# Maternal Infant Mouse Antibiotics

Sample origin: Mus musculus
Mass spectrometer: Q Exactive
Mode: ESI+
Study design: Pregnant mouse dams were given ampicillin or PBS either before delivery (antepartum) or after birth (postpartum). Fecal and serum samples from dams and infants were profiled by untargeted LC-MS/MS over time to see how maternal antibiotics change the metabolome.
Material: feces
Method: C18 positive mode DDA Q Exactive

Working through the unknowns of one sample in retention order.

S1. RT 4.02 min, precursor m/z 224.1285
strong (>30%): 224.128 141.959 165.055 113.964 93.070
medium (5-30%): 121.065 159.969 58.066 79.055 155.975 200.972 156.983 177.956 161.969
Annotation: The ion is C12H18NO3+.

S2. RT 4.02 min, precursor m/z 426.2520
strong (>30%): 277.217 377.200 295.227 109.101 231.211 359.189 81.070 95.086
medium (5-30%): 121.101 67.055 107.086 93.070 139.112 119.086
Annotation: Likely formula C19H36O7S ([M+NH4]+, ion C19H40NO7S+). (p = 0.76).
Peak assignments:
  67.055 C5H7+
  81.070 C6H9+
  93.070 C7H9+
  95.086 C7H11+
  107.086 C8H11+
  109.101 C8H13+
  119.086 C9H11+
  121.101 C9H13+
  139.112 C9H15O+
  231.211 C17H27+
  277.217 C18H29O2+
  295.227 C18H31O3+
  359.189 C18H31O5S+
  377.200 C18H33O6S+

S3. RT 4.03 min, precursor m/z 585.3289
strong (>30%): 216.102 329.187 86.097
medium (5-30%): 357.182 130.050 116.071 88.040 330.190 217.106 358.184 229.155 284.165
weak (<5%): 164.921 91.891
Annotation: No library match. Candidate ion formulas, none certain: C31H45N4O7+ 0.22. Fragments with one fitting formula: 130.050 C5H8NO3+, 116.071 C5H10NO2+, 88.040 C3H6NO2+, 86.097 C5H12N+. Possible markers: 86.097 (leucine or isoleucine immonium).

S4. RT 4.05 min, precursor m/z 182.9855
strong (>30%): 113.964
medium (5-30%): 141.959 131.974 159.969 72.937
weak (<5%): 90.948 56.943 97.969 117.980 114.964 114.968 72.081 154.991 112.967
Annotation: Likely inorganic or metal-containing ion. (p = 0.80)

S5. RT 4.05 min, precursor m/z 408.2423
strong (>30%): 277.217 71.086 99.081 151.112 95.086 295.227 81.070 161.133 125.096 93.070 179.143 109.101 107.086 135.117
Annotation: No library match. Candidate ion formulas, none certain: C19H38NO6S+ 0.76. Under C19H38NO6S+: fragments: 295.227 C18H31O3+, 277.217 C18H29O2+, 179.143 C12H19O+, 161.133 C12H17+, 151.112 C10H15O+, 135.117 C10H15+, 125.096 C8H13O+, 109.101 C8H13+, 107.086 C8H11+, 99.081 C6H11O+, 95.086 C7H11+, 93.070 C7H9+, 81.070 C6H9+, 71.086 C5H11+.

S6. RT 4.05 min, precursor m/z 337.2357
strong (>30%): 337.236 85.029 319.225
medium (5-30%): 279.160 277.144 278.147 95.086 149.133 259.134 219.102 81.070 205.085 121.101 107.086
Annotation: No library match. Formula: undetermined. Losses from the precursor: H2O to 319.225. Fragments with one fitting formula: 149.133 C11H17+, 121.101 C9H13+, 107.086 C8H11+, 95.086 C7H11+, 85.029 C4H5O2+, 81.070 C6H9+.

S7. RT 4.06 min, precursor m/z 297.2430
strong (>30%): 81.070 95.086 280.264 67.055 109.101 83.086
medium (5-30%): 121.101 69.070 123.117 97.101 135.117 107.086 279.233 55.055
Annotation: Tentatively the lipid FA 18:1;O2 (C18H34O4, [M+H-H2O]+). (p = 0.54).
Peak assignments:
  55.055 C4H7+
  67.055 C5H7+
  69.070 C5H9+
  81.070 C6H9+
  83.086 C6H11+
  95.086 C7H11+
  97.101 C7H13+
  107.086 C8H11+
  109.101 C8H13+
  121.101 C9H13+
  123.117 C9H15+
  135.117 C10H15+
  279.233 C18H31O2+

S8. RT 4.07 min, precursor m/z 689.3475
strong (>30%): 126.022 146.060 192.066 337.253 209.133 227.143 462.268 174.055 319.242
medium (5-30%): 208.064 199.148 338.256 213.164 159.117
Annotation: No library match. Formula: undetermined. Fragments with one fitting formula: 159.117 C12H15+.

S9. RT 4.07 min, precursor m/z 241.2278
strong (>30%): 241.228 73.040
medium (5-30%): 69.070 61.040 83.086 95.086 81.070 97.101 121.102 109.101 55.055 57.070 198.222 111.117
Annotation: Tentative composition C14H29N2O+. A better scan would help confirm this. (p = 0.75).
Peak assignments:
  55.055 C4H7+
  57.070 C4H9+
  69.070 C5H9+
  73.040 C2H5N2O+
  81.070 C6H9+
  83.086 C6H11+
  95.086 C7H11+
  97.101 C7H13+
  109.101 C8H13+
  111.117 C8H15+
  121.102 C9H13+
  198.222 C13H28N+
  241.228 C14H29N2O+ (precursor)

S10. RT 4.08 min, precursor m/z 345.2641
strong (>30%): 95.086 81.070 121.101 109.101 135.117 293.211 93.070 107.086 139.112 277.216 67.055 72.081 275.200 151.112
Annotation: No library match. Formula: undetermined. Fragments with one fitting formula: 139.112 C9H15O+, 135.117 C10H15+, 121.101 C9H13+, 109.101 C8H13+, 107.086 C8H11+, 95.086 C7H11+, 93.070 C7H9+, 81.070 C6H9+, 72.081 C4H10N+, 67.055 C5H7+.

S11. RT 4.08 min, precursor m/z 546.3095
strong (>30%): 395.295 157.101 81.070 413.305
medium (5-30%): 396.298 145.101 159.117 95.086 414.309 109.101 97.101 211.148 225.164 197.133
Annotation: Likely formula C27H44O8S ([M+NH4]+, ion C27H48NO8S+).

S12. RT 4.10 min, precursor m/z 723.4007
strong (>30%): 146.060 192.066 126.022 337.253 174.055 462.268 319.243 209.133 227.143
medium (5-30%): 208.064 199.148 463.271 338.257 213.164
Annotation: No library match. Formula: undetermined.

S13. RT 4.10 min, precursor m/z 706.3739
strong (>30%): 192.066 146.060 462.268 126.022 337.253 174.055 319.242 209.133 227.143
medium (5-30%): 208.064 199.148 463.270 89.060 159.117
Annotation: Tentative composition C36H56N3O9S+. (p = 0.56).
Peak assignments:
  126.022 C2H8NO3S+
  146.060 C9H8NO+
  159.117 C12H15+
  174.055 C10H8NO2+
  192.066 C10H10NO3+
  199.148 C15H19+
  208.064 C7H14NO4S+
  227.143 C16H19O+
  462.268 C26H40NO4S+

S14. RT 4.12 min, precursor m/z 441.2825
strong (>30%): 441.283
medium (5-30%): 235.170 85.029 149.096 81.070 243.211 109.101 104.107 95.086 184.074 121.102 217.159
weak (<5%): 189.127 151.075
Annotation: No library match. Formula: undetermined. Fragments with one fitting formula: 149.096 C10H13O+, 121.102 C9H13+, 109.101 C8H13+, 104.107 C5H14NO+, 95.086 C7H11+, 85.029 C4H5O2+, 81.070 C6H9+. Possible markers: 104.107 (choline).

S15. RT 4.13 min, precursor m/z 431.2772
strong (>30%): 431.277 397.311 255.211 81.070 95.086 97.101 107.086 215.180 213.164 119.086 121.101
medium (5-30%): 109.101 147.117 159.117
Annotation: Tentative composition C24H40NaO5+. Likely class: Steroids and steroid derivatives. (p = 0.88).
Peak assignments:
  81.070 C6H9+
  95.086 C7H11+
  97.101 C7H13+
  107.086 C8H11+
  109.101 C8H13+
  119.086 C9H11+
  121.101 C9H13+
  147.117 C11H15+
  159.117 C12H15+
  213.164 C16H21+
  215.180 C16H23+
  255.211 C19H27+
  431.277 C24H40NaO5+ (precursor)

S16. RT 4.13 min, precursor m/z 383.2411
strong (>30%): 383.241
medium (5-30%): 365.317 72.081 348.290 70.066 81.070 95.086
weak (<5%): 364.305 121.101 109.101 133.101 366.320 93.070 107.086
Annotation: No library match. Formula: undetermined. Fragments with one fitting formula: 133.101 C10H13+, 121.101 C9H13+, 109.101 C8H13+, 107.086 C8H11+, 95.086 C7H11+, 93.070 C7H9+, 81.070 C6H9+, 72.081 C4H10N+, 70.066 C4H8N+. Possible markers: 70.066 (proline immonium).

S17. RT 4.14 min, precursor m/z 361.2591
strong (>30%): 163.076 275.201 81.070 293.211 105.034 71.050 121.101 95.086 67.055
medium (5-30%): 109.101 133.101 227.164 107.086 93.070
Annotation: Tentatively the lipid FA 18:1;O4 methyl ester (C19H36O6, [M+H]+). (p = 0.56).
Peak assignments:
  67.055 C5H7+
  71.050 C4H7O+
  81.070 C6H9+
  93.070 C7H9+
  95.086 C7H11+
  105.034 C7H5O+
  107.086 C8H11+
  109.101 C8H13+
  121.101 C9H13+
  133.101 C10H13+
  163.076 C10H11O2+
  227.164 C13H23O3+
  275.201 C18H27O2+
  293.211 C18H29O3+

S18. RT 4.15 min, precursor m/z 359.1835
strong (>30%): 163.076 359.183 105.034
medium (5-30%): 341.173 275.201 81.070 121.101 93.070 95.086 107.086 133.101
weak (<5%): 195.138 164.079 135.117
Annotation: Tentative composition C19H28NaO5+. This spectrum alone may not be enough to confirm it. (p = 0.56).
Peak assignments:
  81.070 C6H9+
  93.070 C7H9+
  95.086 C7H11+
  105.034 C7H5O+
  107.086 C8H11+
  121.101 C9H13+
  133.101 C10H13+
  135.117 C10H15+
  163.076 C10H11O2+
  195.138 C12H19O2+
  275.201 C18H27O2+
  341.173 C19H26NaO4+
  359.183 C19H28NaO5+ (precursor)

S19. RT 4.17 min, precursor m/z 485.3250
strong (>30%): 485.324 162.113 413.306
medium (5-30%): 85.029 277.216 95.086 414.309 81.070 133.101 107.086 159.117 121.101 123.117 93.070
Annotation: Tentative composition C30H45O5+. A better scan would help confirm this. (p = 0.73).
Peak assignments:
  81.070 C6H9+
  85.029 C4H5O2+
  93.070 C7H9+
  95.086 C7H11+
  107.086 C8H11+
  121.101 C9H13+
  123.117 C9H15+
  133.101 C10H13+
  159.117 C12H15+
  277.216 C18H29O2+
  413.306 C27H41O3+
  485.324 C30H45O5+ (precursor)

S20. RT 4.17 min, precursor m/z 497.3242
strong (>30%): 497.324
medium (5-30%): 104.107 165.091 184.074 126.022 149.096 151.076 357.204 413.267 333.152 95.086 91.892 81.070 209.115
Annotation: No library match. Formula: undetermined. Fragments with one fitting formula: 151.076 C9H11O2+, 149.096 C10H13O+, 104.107 C5H14NO+, 95.086 C7H11+, 81.070 C6H9+. Possible markers: 104.107 (choline).

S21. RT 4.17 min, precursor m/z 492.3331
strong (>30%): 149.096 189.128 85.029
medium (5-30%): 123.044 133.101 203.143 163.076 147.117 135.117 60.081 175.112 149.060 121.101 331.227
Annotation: Likely formula C28H45NO6 ([M+H]+, ion C28H46NO6+). Likely class: Fatty Acyls. A better scan would help confirm this. (p = 0.83).
Peak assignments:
  60.081 C3H10N+
  85.029 C4H5O2+
  121.101 C9H13+
  123.044 C7H7O2+
  133.101 C10H13+
  135.117 C10H15+
  147.117 C11H15+
  149.060 C9H9O2+
  149.096 C10H13O+
  163.076 C10H11O2+
  175.112 C12H15O+
  189.128 C13H17O+
  203.143 C14H19O+
  331.227 C21H31O3+
Possible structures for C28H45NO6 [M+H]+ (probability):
  C[N+](C)(C)CC(CC(=O)[O-])OC(=O)CCCCCC=CCCCCCCCc1cc(O)cc(O)c1 (in silico), p=14%
  none of these, p=86%

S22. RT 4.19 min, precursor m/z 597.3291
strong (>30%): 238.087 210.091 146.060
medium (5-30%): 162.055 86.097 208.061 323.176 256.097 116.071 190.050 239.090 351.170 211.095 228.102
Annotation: Tentative composition C32H45N4O7+. Another ion of the same compound would help confirm this. (p = 0.77).
Peak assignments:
  86.097 C5H12N+
  116.071 C5H10NO2+
  146.060 C9H8NO+
  162.055 C9H8NO2+
  190.050 C10H8NO3+
  208.061 C10H10NO4+
  210.091 C14H12NO+
  228.102 C14H14NO2+
  238.087 C15H12NO2+
  256.097 C15H14NO3+
  323.176 C20H23N2O2+
  351.170 C21H23N2O3+

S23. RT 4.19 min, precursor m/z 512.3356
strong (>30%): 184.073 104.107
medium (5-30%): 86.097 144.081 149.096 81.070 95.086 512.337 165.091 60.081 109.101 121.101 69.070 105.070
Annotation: Tentatively the lipid LPC 16:0;O (C24H50NO8P, [M+H]+). (p = 0.93).
Peak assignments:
  60.081 C3H10N+
  69.070 C5H9+
  81.070 C6H9+
  86.097 C5H12N+
  95.086 C7H11+
  104.107 C5H14NO+
  105.070 C8H9+
  109.101 C8H13+
  121.101 C9H13+
  144.081 C10H10N+
  149.096 C10H13O+
  165.091 C10H13O2+
  184.073 C5H15NO4P+
  512.337 C24H51NO8P+ (precursor)

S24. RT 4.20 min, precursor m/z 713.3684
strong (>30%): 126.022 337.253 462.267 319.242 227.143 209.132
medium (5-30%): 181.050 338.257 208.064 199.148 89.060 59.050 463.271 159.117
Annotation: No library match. Formula: undetermined. Fragments with one fitting formula: 159.117 C12H15+, 89.060 C4H9O2+, 59.050 C3H7O+. Possible markers: 89.060 (polyethylene glycol unit).

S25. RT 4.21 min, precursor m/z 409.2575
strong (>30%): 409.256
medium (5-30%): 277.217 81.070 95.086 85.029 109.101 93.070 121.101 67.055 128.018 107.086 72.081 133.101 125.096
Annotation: Tentative composition C21H38NaO6+. Another ion of the same compound would help confirm this. (p = 0.72).
Peak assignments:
  67.055 C5H7+
  81.070 C6H9+
  85.029 C4H5O2+
  93.070 C7H9+
  95.086 C7H11+
  107.086 C8H11+
  109.101 C8H13+
  121.101 C9H13+
  125.096 C8H13O+
  133.101 C10H13+
  277.217 C18H29O2+
  409.256 C21H38NaO6+ (precursor)

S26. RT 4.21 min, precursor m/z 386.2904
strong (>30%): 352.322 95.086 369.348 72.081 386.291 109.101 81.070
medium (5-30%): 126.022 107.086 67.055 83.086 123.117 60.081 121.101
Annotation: The ion is C21H40NO5+. A better scan would help confirm this. (p = 0.98).
Peak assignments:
  60.081 C3H10N+
  67.055 C5H7+
  72.081 C4H10N+
  81.070 C6H9+
  83.086 C6H11+
  95.086 C7H11+
  107.086 C8H11+
  109.101 C8H13+
  121.101 C9H13+
  123.117 C9H15+
  386.291 C21H40NO5+ (precursor)

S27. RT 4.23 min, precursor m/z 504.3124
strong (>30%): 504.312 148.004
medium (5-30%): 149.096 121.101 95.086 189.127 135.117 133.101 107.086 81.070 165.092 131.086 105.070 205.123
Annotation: [M+Na]+ of C27H47NO4S; a weak lead is CSCCNC(=O)CCC(C)C1CCC2C3C(O)CC4CC(O)CCC4(C)C3CC(O)C12C or something close to it. Likely class: Steroids and steroid derivatives. Another ion of the same compound would help confirm this. (p = 0.52).
Peak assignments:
  81.070 C6H9+
  95.086 C7H11+
  105.070 C8H9+
  107.086 C8H11+
  121.101 C9H13+
  131.086 C10H11+
  133.101 C10H13+
  135.117 C10H15+
  149.096 C10H13O+
  165.092 C10H13O2+
  189.127 C13H17O+
  205.123 C13H17O2+
  504.312 C27H47NNaO4S+ (precursor)

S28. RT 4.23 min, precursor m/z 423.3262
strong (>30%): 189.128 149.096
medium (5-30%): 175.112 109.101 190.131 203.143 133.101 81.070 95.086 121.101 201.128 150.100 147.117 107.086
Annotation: Tentative composition C29H43O2+. (p = 0.84).
Peak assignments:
  81.070 C6H9+
  95.086 C7H11+
  107.086 C8H11+
  109.101 C8H13+
  121.101 C9H13+
  133.101 C10H13+
  147.117 C11H15+
  149.096 C10H13O+
  175.112 C12H15O+
  189.128 C13H17O+
  201.128 C14H17O+
  203.143 C14H19O+

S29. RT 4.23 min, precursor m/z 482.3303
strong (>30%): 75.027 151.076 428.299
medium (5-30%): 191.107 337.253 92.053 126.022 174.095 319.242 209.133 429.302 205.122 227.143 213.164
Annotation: [M+H]+ of C27H47NO4S; a weak lead is CSCCNC(=O)CCC(C)C1CCC2C3C(O)CC4CC(O)CCC4(C)C3CC(O)C12C or something close to it. Likely class: Steroids and steroid derivatives. (p = 0.52).
Peak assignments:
  75.027 C3H7S+
  92.053 C3H10NS+
  126.022 C2H8NO3S+
  151.076 C9H11O2+
  174.095 C8H16NOS+
  191.107 C12H15O2+
  205.122 C13H17O2+
  209.133 C16H17+
  213.164 C16H21+
  227.143 C16H19O+
  319.242 C24H31+
  337.253 C24H33O+
  428.299 C27H42NOS+
Possible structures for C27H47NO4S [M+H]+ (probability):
  CSCCNC(=O)CCC(C)C1CCC2C3C(O)CC4CC(O)CCC4(C)C3CC(O)C12C, p=40%
  CSCCNC(=O)CCC(C)C1CCC2C3C(O)C(O)C4CC(O)CCC4(C)C3CCC12C, p=13%
  none of these, p=47%
